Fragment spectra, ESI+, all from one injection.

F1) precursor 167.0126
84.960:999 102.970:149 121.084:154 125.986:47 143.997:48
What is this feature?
Likely inorganic or metal-containing ion. Eluted at 3.1 min.

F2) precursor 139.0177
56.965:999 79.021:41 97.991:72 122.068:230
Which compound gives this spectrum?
Likely calcium adduct ion: CaC4H7N2O+. Eluted at 1.7 min.

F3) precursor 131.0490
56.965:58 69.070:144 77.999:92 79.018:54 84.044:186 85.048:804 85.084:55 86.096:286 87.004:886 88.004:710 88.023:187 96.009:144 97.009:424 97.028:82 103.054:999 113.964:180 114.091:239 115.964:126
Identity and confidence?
Neutral losses: CO to 103.054. Small ions: 103.054 C8H7+, 79.018 C5H3O+, 69.070 C5H9+. Eluted at 2.1 min.

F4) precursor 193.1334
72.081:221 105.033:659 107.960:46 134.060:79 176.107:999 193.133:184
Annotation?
[M+H]+ of C11H16N2O; best candidate, uncertain: Aminobutyl benzamide, NCCCCNC(=O)c1ccccc1. Likely class: Benzene and substituted derivatives. Eluted at 3.0 min.
Assigned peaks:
  193.133 = C11H17N2O+ precursor
  176.107 = C11H14NO+
  134.060 = C8H8NO+
  105.033 = C7H5O+
  72.081 = C4H10N+
Chance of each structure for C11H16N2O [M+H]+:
  Aminobutyl benzamide, NCCCCNC(=O)c1ccccc1, p=68%
  none of these, p=32%

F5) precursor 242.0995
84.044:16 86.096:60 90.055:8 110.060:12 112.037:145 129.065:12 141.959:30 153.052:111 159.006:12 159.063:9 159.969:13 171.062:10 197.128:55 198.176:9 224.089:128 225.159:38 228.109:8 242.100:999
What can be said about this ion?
[M+Na]+ of C9H17NO5, probably pantothenic acid, CC(C)(CO)C(O)C(=O)NCCC(=O)O. Eluted at 2.6 min.
Assigned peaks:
  242.100 = C9H17NNaO5+ precursor
  224.089 = C9H15NNaO4+
  171.062 = C6H12NaO4+
  159.063 = C5H12NaO4+
  153.052 = C6H10NaO3+
  112.037 = C3H7NNaO2+
  110.060 = C6H8NO+
  90.055 = C3H8NO2+
  86.096 = C5H12N+
  84.044 = C4H6NO+
Chance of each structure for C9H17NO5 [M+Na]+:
  pantothenic acid, CC(C)(CO)C(O)C(=O)NCCC(=O)O, p=80%
  none of these, p=20%

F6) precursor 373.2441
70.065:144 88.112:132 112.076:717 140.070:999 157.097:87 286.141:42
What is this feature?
Tentative formulas, best first: C17H33N4O5+ (85% of fragment height). Top candidate: [M+H]+ of C17H32N4O5. If C17H33N4O5+: main product ions: 157.097 C7H13N2O2+, 140.070 C7H10NO2+, 112.076 C6H10NO+, 88.112 C5H14N+, 70.065 C4H8N+. Eluted at 1.8 min.

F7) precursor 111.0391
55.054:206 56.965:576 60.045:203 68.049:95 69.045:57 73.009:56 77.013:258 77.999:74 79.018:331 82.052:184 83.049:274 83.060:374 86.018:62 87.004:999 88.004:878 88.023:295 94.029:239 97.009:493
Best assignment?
Small ions: 60.045 C2H6NO+. Eluted at 2.2 min.

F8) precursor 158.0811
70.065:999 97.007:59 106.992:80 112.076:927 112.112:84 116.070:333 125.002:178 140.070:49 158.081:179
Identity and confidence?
[M+H]+ of C7H11NO3, probably N-acetylproline, CC(=O)N1CCCC1C(=O)O. Likely class: Carboxylic acids and derivatives. Eluted at 2.3 min.
Assigned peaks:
  158.081 = C7H12NO3+ precursor
  140.070 = C7H10NO2+
  116.070 = C5H10NO2+
  112.076 = C6H10NO+
  70.065 = C4H8N+ pyrrolinium (proline/pyrrolidine immonium)
Chance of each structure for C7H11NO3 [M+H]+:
  N-acetylproline, CC(=O)N1CCCC1C(=O)O, p=78%
  2-acetamidopent-4-enoic acid, C=CCC(NC(C)=O)C(=O)O, p=3%
  none of these, p=19%

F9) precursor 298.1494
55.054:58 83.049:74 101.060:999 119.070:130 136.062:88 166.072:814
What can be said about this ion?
C11H24NO8+; most likely C11H20O8 as [M+NH4]+. No structure assigned. Eluted at 1.9 min.
Assigned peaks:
  119.070 = C5H11O3+
  101.060 = C5H9O2+
  83.049 = C5H7O+
  55.054 = C4H7+

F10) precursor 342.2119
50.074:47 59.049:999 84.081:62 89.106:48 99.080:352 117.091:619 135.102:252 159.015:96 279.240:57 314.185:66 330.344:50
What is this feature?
C14H32NO8+; most likely C14H28O8 as [M+NH4]+. No structure assigned. Eluted at 2.6 min.
Assigned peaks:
  135.102 = C6H15O3+
  117.091 = C6H13O2+
  99.080 = C6H11O+
  59.049 = C3H7O+

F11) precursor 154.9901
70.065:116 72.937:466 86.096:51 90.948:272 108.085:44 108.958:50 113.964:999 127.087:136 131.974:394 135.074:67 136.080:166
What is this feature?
Likely iron adduct ion: FeC4H7N2O+. Eluted at 2.5 min.

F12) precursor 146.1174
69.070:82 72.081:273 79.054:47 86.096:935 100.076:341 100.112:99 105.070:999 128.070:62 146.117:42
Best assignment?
Ion formula C7H16NO2+; adduct and structure open. Likely class: Carboxylic acids and derivatives. Eluted at 2.8 min.
Assigned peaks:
  146.117 = C7H16NO2+ precursor
  100.112 = C6H14N+
  100.076 = C5H10NO+
  86.096 = C5H12N+
  79.054 = C6H7+
  72.081 = C4H10N+
  69.070 = C5H9+

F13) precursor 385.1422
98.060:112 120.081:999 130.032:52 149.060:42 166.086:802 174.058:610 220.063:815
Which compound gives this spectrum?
Tentative formulas, best first: C17H25N2O6S+ (97% of fragment height). Top candidate: [M+H]+ of C17H24N2O6S. If C17H25N2O6S+: fragment formulas: 220.063 C8H14NO4S+, 174.058 C7H12NO2S+, 166.086 C9H12NO2+, 149.060 C9H9O2+, 130.032 C5H8NOS+, 120.081 C8H10N+, 98.060 C5H8NO+. Eluted at 2.1 min.

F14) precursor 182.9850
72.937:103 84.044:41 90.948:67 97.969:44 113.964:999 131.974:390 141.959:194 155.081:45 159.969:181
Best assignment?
Likely inorganic or metal-containing ion. Eluted at 2.3 min.

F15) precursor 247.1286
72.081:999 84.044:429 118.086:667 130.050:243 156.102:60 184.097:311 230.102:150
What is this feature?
[M+H]+ of C10H18N2O5, probably gamma-glutamylvaline, CC(C)C(NC(=O)CCC(N)C(=O)O)C(=O)O. Likely class: Carboxylic acids and derivatives. Eluted at 2.0 min.
Assigned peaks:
  230.102 = C10H16NO5+
  184.097 = C9H14NO3+
  156.102 = C8H14NO2+
  130.050 = C5H8NO3+
  118.086 = C5H12NO2+
  84.044 = C4H6NO+
  72.081 = C4H10N+ valine immonium
Chance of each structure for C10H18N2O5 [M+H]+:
  gamma-glutamylvaline, CC(C)C(NC(=O)CCC(N)C(=O)O)C(=O)O, p=71%
  2-amino-5-[[(1S)-1-carboxybutyl]amino]-5-oxopentanoic acid, CCCC(NC(=O)CCC(N)C(=O)O)C(=O)O, p=4%
  none of these, p=25%

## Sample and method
Organism or sample type: Nicotiana benthamiana
Mass spectrometer: Q Exactive
Genotype: transient expression of CYP719A26
Dataset: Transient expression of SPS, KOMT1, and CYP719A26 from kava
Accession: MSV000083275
